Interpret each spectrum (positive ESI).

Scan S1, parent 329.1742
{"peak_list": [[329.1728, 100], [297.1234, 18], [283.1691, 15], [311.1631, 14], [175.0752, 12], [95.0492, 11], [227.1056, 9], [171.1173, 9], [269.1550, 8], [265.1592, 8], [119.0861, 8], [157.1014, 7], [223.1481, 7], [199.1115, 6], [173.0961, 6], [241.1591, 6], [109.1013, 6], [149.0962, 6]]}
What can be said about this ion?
By mass alone: 171.1173 C13H15+, 149.0962 C10H13O+, 119.0861 C9H11+, 109.1013 C8H13+, 95.0492 C6H7O+. Formula: undetermined. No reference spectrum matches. Eluted at 7.8 min.

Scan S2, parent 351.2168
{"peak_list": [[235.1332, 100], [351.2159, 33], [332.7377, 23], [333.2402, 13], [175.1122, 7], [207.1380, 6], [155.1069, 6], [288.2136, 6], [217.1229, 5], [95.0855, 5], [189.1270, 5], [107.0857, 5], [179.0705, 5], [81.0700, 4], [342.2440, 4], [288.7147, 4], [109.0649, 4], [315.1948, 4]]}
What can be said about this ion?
By mass alone: 155.1069 C9H15O2+, 95.0855 C7H11+. Formula: undetermined. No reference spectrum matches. Eluted at 8.6 min.

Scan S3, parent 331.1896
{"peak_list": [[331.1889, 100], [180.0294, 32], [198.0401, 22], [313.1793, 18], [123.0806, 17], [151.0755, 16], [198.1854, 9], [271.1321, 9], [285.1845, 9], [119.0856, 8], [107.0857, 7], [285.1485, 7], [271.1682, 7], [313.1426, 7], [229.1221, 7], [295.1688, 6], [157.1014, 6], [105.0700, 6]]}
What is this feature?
By mass alone: 123.0806 C8H11O+, 119.0856 C9H11+, 107.0857 C8H11+, 105.0700 C8H9+. Formula: undetermined. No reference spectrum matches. Eluted at 7.5 min.

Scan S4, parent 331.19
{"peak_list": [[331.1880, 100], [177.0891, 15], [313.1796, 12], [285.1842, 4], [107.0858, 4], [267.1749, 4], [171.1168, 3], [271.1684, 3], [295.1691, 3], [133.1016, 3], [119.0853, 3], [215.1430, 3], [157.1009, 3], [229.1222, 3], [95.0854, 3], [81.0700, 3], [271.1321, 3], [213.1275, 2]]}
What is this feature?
By mass alone: 171.1168 C13H15+, 119.0853 C9H11+, 107.0858 C8H11+, 95.0854 C7H11+, 81.0700 C6H9+. Formula: undetermined. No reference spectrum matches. Eluted at 8.2 min.

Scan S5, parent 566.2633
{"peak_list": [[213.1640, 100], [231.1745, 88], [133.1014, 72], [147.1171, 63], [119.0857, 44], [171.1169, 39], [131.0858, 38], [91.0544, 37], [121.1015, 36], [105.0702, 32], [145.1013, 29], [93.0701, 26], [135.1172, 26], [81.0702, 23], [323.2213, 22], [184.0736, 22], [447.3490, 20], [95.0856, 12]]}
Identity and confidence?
By mass alone: 171.1169 C13H15+, 147.1171 C11H15+, 135.1172 C10H15+, 131.0858 C10H11+, 121.1015 C9H13+, 119.0857 C9H11+, 105.0702 C8H9+, 95.0856 C7H11+, 93.0701 C7H9+, 91.0544 C7H7+, 81.0702 C6H9+. Possible markers: 91.0544 (benzyl or tropylium). Formula: undetermined. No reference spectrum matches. Eluted at 8.7 min.

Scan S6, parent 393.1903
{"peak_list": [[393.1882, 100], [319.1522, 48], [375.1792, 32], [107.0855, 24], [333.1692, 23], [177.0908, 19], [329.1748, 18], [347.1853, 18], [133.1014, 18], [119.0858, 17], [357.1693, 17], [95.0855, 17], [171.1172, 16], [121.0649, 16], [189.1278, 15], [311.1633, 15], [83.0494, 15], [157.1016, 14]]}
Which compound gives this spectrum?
By mass alone: 171.1172 C13H15+, 121.0649 C8H9O+, 119.0858 C9H11+, 107.0855 C8H11+, 95.0855 C7H11+, 83.0494 C5H7O+. Formula: undetermined. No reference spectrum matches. Eluted at 7.5 min.

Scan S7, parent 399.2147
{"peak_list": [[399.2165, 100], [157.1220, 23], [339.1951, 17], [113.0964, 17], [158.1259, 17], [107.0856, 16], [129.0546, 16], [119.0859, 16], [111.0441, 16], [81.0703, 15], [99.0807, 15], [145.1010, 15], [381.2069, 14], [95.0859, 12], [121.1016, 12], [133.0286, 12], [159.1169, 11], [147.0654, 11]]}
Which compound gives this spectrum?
By mass alone: 147.0654 C6H11O4+, 129.0546 C6H9O3+, 121.1016 C9H13+, 119.0859 C9H11+, 113.0964 C7H13O+, 111.0441 C6H7O2+, 107.0856 C8H11+, 99.0807 C6H11O+, 95.0859 C7H11+, 81.0703 C6H9+. Formula: undetermined. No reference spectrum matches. Eluted at 8.1 min.

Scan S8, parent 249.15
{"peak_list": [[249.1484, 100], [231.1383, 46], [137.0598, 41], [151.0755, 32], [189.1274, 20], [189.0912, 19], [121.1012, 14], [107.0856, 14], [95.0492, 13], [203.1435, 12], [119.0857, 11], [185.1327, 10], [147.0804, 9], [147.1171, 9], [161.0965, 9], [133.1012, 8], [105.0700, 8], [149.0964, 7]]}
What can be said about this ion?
By mass alone: 149.0964 C10H13O+, 147.1171 C11H15+, 121.1012 C9H13+, 119.0857 C9H11+, 107.0856 C8H11+, 105.0700 C8H9+, 95.0492 C6H7O+. Formula: undetermined. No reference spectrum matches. Eluted at 7.7 min.

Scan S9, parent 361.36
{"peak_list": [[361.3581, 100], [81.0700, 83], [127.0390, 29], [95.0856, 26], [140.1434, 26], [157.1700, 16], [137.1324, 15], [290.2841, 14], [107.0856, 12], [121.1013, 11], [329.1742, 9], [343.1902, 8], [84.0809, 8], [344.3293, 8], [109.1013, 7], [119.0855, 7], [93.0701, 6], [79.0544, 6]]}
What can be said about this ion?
By mass alone: 157.1700 C9H21N2+, 140.1434 C9H18N+, 137.1324 C10H17+, 127.0390 C6H7O3+, 121.1013 C9H13+, 119.0855 C9H11+, 109.1013 C8H13+, 107.0856 C8H11+, 95.0856 C7H11+, 93.0701 C7H9+, 84.0809 C5H10N+, 81.0700 C6H9+, 79.0544 C6H7+. Formula: undetermined. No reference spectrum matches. Eluted at 8.5 min.

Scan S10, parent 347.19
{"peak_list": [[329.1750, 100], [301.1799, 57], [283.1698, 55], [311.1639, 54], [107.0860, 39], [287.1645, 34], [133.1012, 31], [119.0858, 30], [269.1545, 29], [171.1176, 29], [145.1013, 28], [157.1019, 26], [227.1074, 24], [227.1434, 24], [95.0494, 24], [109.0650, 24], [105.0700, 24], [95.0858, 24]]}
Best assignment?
Probably not a sample metabolite as such: calcium adduct ion, CaC16H34NO2Cl+. Confidence 0.64. Eluted at 7.7 min.

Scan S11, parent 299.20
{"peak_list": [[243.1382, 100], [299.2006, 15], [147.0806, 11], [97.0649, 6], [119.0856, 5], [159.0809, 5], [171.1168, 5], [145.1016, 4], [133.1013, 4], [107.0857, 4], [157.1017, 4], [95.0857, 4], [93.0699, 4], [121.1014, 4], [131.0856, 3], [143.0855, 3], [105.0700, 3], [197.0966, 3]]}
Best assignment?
By mass alone: 97.0649 C6H9O+. Formula: undetermined. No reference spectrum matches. Eluted at 8.1 min.

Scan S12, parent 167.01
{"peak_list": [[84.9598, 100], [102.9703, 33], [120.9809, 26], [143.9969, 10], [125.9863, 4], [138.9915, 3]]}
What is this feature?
Probably not a sample metabolite as such: calcium adduct ion, CaC3H8N2O2Na+. Confidence 0.86. Eluted at 8.5 min.

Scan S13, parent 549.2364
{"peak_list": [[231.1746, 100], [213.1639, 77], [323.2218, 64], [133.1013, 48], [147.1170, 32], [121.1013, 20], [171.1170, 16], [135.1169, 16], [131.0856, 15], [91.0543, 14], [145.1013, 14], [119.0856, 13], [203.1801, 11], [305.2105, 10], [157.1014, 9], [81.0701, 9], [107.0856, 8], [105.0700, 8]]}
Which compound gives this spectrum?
By mass alone: 171.1170 C13H15+, 147.1170 C11H15+, 135.1169 C10H15+, 131.0856 C10H11+, 121.1013 C9H13+, 119.0856 C9H11+, 107.0856 C8H11+, 105.0700 C8H9+, 91.0543 C7H7+, 81.0701 C6H9+. Formula: undetermined. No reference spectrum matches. Eluted at 8.6 min.

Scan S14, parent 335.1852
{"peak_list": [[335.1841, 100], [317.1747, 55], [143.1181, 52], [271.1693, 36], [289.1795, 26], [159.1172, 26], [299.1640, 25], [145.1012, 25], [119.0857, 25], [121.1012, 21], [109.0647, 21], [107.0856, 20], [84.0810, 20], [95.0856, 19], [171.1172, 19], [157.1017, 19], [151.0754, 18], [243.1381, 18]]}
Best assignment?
By mass alone: 171.1172 C13H15+, 143.1181 C7H15N2O+, 121.1012 C9H13+, 119.0857 C9H11+, 109.0647 C7H9O+, 107.0856 C8H11+, 95.0856 C7H11+, 84.0810 C5H10N+. Possible markers: 84.0810 (lysine or pipecolate immonium). Formula: undetermined. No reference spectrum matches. Eluted at 7.6 min.

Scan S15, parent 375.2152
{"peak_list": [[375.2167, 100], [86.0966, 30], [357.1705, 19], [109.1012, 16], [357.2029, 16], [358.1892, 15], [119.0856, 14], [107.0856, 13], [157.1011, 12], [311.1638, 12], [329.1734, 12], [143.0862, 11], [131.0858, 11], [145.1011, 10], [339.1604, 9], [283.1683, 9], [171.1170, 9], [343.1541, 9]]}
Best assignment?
By mass alone: 171.1170 C13H15+, 143.0862 C11H11+, 131.0858 C10H11+, 119.0856 C9H11+, 109.1012 C8H13+, 107.0856 C8H11+, 86.0966 C5H12N+. Possible markers: 86.0966 (leucine or isoleucine immonium). Formula: undetermined. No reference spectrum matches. Eluted at 7.9 min.

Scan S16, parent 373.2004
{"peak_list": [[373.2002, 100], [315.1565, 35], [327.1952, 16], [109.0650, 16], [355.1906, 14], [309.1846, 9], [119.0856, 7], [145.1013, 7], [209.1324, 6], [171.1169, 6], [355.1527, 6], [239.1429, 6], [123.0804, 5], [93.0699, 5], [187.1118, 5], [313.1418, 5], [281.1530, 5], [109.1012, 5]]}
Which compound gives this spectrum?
By mass alone: 171.1169 C13H15+, 123.0804 C8H11O+, 119.0856 C9H11+, 109.1012 C8H13+, 109.0650 C7H9O+, 93.0699 C7H9+. Formula: undetermined. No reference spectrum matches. Eluted at 7.7 min.

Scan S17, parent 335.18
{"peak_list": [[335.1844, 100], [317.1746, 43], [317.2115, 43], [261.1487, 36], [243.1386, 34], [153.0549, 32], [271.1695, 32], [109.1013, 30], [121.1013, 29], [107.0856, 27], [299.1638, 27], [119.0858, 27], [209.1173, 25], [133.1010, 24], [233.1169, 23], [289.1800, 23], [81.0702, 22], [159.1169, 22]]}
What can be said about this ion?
Probably not a sample metabolite as such: calcium adduct ion, CaC14H33NO3S+. Confidence 0.52. Eluted at 7.9 min.

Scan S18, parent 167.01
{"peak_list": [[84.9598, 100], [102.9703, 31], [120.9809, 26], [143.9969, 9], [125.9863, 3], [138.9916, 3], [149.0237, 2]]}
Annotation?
Probably not a sample metabolite as such: calcium adduct ion, CaC3H8N2O2Na+. Confidence 0.86. Eluted at 8.9 min.

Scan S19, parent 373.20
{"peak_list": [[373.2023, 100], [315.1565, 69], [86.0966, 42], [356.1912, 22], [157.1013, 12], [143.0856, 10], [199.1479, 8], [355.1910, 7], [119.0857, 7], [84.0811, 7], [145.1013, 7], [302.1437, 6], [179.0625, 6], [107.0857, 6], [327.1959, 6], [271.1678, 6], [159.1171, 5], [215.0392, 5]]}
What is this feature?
By mass alone: 143.0856 C11H11+, 119.0857 C9H11+, 107.0857 C8H11+, 86.0966 C5H12N+, 84.0811 C5H10N+. Possible markers: 86.0966 (leucine or isoleucine immonium). Formula: undetermined. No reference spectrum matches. Eluted at 7.8 min.

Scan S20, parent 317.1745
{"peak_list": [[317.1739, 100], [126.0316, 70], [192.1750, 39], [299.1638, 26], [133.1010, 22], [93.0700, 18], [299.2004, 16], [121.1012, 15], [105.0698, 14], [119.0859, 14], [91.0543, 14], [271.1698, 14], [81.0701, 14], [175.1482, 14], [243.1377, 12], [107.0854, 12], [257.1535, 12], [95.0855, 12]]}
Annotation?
By mass alone: 121.1012 C9H13+, 119.0859 C9H11+, 107.0854 C8H11+, 105.0698 C8H9+, 95.0855 C7H11+, 93.0700 C7H9+, 91.0543 C7H7+, 81.0701 C6H9+. Possible markers: 91.0543 (benzyl or tropylium). Formula: undetermined. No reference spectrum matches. Eluted at 8.6 min.

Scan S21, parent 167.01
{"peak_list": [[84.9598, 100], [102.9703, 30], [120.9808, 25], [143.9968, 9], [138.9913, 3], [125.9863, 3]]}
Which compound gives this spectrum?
Probably not a sample metabolite as such: calcium adduct ion, CaC3H8N2O2Na+. Confidence 0.86. Eluted at 8.4 min.

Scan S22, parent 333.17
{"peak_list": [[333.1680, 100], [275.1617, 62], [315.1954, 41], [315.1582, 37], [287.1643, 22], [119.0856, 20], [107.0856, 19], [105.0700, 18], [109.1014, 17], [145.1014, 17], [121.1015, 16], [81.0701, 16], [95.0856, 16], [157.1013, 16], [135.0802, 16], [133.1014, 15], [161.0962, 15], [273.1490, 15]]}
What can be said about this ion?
By mass alone: 121.1015 C9H13+, 119.0856 C9H11+, 109.1014 C8H13+, 107.0856 C8H11+, 105.0700 C8H9+, 95.0856 C7H11+, 81.0701 C6H9+. Formula: undetermined. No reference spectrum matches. Eluted at 8.2 min.

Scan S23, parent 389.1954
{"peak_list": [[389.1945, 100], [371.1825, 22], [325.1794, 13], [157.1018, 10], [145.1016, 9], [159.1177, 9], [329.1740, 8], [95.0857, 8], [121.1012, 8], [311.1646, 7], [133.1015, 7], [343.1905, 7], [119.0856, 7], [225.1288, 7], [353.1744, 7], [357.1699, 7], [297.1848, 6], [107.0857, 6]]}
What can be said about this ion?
By mass alone: 121.1012 C9H13+, 119.0856 C9H11+, 107.0857 C8H11+, 95.0857 C7H11+. Formula: undetermined. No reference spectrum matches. Eluted at 7.8 min.

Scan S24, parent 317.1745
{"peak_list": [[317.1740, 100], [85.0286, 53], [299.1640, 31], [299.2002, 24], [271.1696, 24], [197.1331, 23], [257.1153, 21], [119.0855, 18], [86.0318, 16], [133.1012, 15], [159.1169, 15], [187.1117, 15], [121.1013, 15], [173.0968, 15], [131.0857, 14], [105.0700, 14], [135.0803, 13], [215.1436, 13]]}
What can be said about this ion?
By mass alone: 135.0803 C9H11O+, 131.0857 C10H11+, 121.1013 C9H13+, 119.0855 C9H11+, 105.0700 C8H9+, 85.0286 C4H5O2+. Formula: undetermined. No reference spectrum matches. Eluted at 8.1 min.

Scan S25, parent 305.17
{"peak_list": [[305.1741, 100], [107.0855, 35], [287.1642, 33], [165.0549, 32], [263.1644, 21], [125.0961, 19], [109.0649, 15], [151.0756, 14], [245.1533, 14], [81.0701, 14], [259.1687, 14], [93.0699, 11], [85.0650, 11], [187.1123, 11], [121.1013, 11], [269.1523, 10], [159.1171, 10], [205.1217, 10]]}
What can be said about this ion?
By mass alone: 125.0961 C8H13O+, 121.1013 C9H13+, 109.0649 C7H9O+, 107.0855 C8H11+, 93.0699 C7H9+, 85.0650 C5H9O+, 81.0701 C6H9+. Formula: undetermined. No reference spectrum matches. Eluted at 8.5 min.

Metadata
Source given for the study: environmental samples
Instrument: Q Exactive
Sample: latitude and longitude as deposited: 34.85 N, 121.41 W; method: C18 reverse phase, positive ESI, Q Exactive; material: seawater dissolved organic matter; extract: PPL solid-phase extraction, methanol elution
Title: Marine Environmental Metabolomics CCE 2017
